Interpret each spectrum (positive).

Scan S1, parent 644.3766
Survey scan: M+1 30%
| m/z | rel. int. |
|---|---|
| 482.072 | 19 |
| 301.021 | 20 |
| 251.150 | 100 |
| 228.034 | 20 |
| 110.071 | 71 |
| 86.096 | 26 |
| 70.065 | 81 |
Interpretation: Fragments with one fitting formula: 110.071 C5H8N3+, 86.096 C5H12N+, 70.065 C4H8N+. Elutes at 2.9 min. Collision energy 50.

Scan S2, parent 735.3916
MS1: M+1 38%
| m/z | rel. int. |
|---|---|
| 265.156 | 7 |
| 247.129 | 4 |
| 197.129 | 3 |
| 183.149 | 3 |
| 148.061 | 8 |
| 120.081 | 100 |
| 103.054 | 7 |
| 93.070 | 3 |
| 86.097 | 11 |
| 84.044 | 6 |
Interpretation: Tentative composition C35H55N6O11+. Elutes at 3.0 min. Collision energy 50.
Peak formulas, by exact mass: 84.044: C4H6NO+ | 86.097: C5H12N+ | 103.054: C8H7+ | 120.081: C8H10N+ | 247.129: C10H19N2O5+

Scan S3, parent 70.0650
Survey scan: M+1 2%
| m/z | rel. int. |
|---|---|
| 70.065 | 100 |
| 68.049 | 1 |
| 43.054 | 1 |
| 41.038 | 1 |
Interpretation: Composition C4H8N+; not identified further. May be an in-source fragment. Elutes at 3.0 min. Collision energy 50.
Peak formulas, by exact mass: 41.038: C3H5+ (CH3N lost) | 43.054: C3H7+ (HCN lost) | 70.065: C4H8N+ precursor

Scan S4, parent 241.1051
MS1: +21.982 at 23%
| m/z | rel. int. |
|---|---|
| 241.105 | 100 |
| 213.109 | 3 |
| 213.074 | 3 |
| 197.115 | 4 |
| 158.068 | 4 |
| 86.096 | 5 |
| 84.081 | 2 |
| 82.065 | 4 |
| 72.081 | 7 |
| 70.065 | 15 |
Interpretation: Composition C15H14NO2+; not identified further. The selected precursor is its M+1 isotope peak. Elutes at 3.0 min. Collision energy 50.

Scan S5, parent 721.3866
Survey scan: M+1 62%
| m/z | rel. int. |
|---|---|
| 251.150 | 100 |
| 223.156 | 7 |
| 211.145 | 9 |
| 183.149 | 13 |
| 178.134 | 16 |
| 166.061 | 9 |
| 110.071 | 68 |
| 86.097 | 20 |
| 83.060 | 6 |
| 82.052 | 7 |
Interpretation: Tentative composition C36H54N6NaO8+. This ion alone may not settle the call. Elutes at 3.0 min. Collision energy 50.
Peak formulas, by exact mass: 83.060: C4H7N2+ | 86.097: C5H12N+ | 110.071: C5H8N3+ | 166.061: C7H8N3O2+ | 178.134: C10H16N3+ | 183.149: C10H19N2O+ | 223.156: C11H19N4O+ | 251.150: C12H19N4O2+

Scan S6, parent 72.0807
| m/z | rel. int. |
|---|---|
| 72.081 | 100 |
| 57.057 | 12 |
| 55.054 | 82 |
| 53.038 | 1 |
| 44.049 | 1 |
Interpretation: Composition C4H10N+; not identified further. May be an in-source fragment. Elutes at 2.9 min. Collision energy 50.
Peak formulas, by exact mass: 55.054: C4H7+ (NH3 lost) | 72.081: C4H10N+ precursor

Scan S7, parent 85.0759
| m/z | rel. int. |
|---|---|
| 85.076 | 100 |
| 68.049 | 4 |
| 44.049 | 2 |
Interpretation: Composition C4H9N2+; not identified further. Elutes at 3.0 min. Collision energy 50.
Peak formulas, by exact mass: 44.049: C2H6N+ (C2H3N lost) | 68.049: C4H6N+ (NH3 lost) | 85.076: C4H9N2+ precursor

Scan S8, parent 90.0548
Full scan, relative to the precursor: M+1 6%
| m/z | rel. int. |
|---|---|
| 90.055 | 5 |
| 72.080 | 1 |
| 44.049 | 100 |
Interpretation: Tentatively Alanine, CC(N)C(=O)O (C3H7NO2, [M+H]+). Class: Carboxylic acids and derivatives. Elutes at 3.0 min. Collision energy 50.
Peak formulas, by exact mass: 44.049: C2H6N+ (CH2O2 lost) | 90.055: C3H8NO2+ precursor
Possible structures for C3H7NO2 [M+H]+ (probability): Alanine, CC(N)C(=O)O 51% | Sarcosine, CNCC(=O)O 13% | none of these 36%

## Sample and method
Instrument: Thermo Orbitrap Exploris 240
Run type: pooled QC
Run details: material: Bacterial cells
Study: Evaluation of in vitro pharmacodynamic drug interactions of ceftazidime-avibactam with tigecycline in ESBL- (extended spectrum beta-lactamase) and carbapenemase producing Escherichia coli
